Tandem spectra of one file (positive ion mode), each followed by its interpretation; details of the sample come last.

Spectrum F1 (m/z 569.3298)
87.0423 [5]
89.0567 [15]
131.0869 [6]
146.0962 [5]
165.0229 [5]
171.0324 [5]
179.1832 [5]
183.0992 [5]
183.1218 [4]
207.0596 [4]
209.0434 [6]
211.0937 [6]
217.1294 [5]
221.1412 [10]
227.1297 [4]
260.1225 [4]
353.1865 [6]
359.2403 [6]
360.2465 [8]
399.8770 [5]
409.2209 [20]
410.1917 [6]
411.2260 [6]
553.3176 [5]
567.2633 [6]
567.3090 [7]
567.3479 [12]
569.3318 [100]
Tentative composition C30H49O10+. This scan alone may not settle the call. It comes off at 4.9 min.

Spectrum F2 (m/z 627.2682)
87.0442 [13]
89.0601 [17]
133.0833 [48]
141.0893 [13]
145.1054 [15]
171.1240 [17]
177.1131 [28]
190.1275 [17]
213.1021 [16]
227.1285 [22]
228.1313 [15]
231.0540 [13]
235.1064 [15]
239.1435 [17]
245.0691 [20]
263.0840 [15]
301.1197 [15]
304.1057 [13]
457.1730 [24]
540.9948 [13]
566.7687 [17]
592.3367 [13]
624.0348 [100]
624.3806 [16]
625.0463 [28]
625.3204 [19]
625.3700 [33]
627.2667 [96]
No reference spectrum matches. No confident formula. Small ions: 89.0601 C4H9O2+, 87.0442 C4H7O2+. It comes off at 4.9 min.

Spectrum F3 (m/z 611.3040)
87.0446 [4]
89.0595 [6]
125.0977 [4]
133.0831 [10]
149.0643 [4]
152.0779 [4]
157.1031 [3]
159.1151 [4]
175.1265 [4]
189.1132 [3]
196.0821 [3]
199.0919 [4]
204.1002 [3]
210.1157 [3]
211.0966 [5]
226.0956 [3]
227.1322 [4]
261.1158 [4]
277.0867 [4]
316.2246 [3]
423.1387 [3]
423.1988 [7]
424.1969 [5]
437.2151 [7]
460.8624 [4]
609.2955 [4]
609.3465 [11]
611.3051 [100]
Tentative composition C29H48NaO12+. This scan alone may not settle the call. It comes off at 4.9 min.

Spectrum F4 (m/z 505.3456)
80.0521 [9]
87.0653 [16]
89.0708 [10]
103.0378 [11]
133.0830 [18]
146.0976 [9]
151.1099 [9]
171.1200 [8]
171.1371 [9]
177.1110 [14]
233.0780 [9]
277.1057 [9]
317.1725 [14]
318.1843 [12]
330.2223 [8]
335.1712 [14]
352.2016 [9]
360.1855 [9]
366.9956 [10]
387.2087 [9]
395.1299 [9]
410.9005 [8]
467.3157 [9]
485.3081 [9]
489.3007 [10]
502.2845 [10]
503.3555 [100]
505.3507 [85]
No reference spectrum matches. No confident formula. Small ions: 89.0708 C3H9N2O+. It comes off at 4.9 min.

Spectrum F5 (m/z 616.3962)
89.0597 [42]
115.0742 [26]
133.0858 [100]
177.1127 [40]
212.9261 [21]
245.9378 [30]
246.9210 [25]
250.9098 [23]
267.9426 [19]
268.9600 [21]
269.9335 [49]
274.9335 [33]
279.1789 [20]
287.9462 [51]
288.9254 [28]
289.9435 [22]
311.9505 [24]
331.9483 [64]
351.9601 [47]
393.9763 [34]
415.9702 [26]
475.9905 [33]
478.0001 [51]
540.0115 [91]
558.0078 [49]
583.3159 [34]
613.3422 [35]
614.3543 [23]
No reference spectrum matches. No confident formula. Small ions: 133.0858 C6H13O3+, 89.0597 C4H9O2+. It comes off at 4.9 min.

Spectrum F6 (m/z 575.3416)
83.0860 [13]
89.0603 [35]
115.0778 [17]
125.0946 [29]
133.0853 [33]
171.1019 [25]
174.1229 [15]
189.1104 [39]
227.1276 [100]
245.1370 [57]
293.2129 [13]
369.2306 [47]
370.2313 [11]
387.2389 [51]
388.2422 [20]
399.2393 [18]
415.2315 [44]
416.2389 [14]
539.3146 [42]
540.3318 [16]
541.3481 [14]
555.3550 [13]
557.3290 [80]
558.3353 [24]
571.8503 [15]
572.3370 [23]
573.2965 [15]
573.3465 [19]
The ion is C29H51O11+. This scan alone may not settle the call. It comes off at 5.0 min.

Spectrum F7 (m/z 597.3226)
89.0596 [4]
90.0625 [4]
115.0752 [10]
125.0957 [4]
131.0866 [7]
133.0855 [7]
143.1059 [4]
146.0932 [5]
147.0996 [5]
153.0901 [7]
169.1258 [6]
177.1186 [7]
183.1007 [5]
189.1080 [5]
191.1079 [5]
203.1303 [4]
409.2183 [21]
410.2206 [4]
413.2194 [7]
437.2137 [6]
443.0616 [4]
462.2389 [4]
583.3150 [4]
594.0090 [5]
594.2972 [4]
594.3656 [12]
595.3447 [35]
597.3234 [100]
The ion is C29H50NaO11+. This scan alone may not settle the call. It comes off at 5.0 min.

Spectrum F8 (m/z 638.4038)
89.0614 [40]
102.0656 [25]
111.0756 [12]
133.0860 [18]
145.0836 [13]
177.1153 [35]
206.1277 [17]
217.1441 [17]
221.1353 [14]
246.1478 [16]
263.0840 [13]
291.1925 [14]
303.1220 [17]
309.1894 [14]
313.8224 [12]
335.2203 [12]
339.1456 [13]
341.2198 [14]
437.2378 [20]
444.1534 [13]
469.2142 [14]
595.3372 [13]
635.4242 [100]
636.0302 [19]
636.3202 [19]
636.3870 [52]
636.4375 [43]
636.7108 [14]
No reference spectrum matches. No confident formula. Small ions: 133.0860 C6H13O3+, 102.0656 C3H8N3O+. It comes off at 5.0 min.

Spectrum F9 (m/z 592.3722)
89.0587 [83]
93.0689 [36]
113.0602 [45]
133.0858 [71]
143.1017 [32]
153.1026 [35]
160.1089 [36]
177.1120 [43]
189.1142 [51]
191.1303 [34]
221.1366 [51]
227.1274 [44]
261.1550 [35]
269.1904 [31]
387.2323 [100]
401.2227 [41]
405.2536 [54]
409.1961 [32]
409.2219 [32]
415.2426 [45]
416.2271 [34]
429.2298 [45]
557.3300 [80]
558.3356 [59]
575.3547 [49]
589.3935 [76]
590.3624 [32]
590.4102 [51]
Tentative composition C29H54NO11+. This scan alone may not settle the call. It comes off at 5.0 min.

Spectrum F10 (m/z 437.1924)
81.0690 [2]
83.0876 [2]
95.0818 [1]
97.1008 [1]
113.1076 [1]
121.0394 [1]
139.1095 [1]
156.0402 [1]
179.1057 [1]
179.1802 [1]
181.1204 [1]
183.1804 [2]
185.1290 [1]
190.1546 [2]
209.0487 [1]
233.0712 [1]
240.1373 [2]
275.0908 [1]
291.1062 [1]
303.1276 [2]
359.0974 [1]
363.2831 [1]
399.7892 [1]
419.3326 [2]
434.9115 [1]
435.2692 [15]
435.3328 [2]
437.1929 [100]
Tentative composition C24H30NaO6+. This scan alone may not settle the call. It comes off at 5.0 min.

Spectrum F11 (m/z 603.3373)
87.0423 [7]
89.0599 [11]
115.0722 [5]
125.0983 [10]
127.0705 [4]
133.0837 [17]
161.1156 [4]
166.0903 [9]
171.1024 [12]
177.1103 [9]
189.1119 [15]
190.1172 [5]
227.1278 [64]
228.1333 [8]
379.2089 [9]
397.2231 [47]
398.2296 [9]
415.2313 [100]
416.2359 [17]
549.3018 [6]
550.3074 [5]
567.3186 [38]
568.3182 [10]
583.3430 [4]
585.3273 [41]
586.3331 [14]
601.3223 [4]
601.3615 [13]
Tentative composition C30H51O12+. It comes off at 5.0 min.
Peaks: 89.0599 = C4H9O2+; 189.1119 = C9H17O4+; 227.1278 = C12H19O4+; 397.2231 = C21H33O7+; 415.2313 = C21H35O8+; 585.3273 = C30H49O11+ (loss of H2O)

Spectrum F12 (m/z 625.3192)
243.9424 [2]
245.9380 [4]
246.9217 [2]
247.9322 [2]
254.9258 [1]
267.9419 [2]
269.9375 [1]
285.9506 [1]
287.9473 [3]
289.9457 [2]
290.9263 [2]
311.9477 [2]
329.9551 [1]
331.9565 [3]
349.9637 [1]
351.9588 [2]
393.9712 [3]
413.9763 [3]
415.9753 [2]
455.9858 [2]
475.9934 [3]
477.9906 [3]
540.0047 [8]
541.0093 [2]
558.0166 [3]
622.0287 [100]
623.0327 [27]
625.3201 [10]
Tentative composition C30H50NaO12+. Another ion of the same compound would help confirm this. Some main peaks are unassigned, so the spectrum may be mixed. It comes off at 5.0 min.

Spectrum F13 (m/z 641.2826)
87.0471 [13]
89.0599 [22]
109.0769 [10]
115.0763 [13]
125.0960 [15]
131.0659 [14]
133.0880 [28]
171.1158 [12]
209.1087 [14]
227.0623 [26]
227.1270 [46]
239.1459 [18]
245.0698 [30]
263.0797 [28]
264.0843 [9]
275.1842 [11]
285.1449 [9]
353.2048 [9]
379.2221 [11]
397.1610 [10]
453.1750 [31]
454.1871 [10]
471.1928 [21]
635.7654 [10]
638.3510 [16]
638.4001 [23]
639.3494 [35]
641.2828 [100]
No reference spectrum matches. No confident formula. Small ions: 171.1158 C13H15+, 125.0960 C8H13O+, 89.0599 C4H9O2+. It comes off at 5.1 min.

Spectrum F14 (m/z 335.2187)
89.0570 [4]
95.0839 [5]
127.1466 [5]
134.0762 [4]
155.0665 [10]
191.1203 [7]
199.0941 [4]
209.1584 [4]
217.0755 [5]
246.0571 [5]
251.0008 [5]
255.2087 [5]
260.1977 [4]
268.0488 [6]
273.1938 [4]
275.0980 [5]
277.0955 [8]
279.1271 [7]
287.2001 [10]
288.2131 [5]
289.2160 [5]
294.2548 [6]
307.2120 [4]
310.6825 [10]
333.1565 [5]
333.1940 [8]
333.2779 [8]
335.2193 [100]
Tentative composition C18H32NaO4+. This scan alone may not settle the call. It comes off at 5.1 min.

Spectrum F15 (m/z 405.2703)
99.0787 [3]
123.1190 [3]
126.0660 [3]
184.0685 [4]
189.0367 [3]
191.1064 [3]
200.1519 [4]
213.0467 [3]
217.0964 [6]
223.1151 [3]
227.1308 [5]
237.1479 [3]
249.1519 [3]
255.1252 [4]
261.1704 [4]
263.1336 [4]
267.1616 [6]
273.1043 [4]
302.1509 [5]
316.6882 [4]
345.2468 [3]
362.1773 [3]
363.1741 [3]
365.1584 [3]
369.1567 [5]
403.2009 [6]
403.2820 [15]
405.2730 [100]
Tentative composition C21H38N2NaO4+. Another ion of the same compound would help confirm this. It comes off at 5.1 min.

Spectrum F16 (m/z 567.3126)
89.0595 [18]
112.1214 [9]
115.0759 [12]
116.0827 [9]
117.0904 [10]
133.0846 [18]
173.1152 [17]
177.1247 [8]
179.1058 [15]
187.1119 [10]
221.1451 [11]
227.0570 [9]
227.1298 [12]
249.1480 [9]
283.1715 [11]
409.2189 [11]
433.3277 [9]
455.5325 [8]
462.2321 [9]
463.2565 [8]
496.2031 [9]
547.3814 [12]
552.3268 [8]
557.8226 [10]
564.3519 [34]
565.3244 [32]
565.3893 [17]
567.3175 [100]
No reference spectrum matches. No confident formula. Small ions: 115.0759 C6H11O2+, 89.0595 C4H9O2+. It comes off at 5.1 min.

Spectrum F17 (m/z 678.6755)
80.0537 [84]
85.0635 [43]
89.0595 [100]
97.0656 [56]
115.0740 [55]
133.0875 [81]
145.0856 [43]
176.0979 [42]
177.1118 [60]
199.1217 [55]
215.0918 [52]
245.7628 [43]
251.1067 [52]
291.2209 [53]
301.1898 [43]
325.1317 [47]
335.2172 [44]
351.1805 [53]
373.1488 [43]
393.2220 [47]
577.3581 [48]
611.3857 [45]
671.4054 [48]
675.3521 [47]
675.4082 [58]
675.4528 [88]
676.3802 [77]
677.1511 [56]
Tentative composition C44H88NO3+. Some main peaks are unassigned, so the spectrum may be mixed. It comes off at 5.1 min.

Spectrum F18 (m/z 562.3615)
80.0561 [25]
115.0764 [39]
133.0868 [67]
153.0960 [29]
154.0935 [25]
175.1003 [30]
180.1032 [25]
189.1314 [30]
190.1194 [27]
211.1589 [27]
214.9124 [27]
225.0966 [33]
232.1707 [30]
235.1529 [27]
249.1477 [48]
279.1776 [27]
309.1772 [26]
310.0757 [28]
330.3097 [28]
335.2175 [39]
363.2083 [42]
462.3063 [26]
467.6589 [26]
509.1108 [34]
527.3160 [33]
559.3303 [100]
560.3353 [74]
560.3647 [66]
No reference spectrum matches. No confident formula. It comes off at 5.1 min.

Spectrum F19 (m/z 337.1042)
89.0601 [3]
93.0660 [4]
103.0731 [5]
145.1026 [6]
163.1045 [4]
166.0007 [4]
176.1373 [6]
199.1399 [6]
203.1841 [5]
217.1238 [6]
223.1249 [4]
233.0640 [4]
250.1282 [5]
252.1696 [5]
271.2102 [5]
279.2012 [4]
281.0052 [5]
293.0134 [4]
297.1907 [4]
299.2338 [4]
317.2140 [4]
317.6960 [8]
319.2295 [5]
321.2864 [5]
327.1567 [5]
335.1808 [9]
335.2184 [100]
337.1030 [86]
Tentative composition C18H18NaO5+. This scan alone may not settle the call. It comes off at 5.2 min.
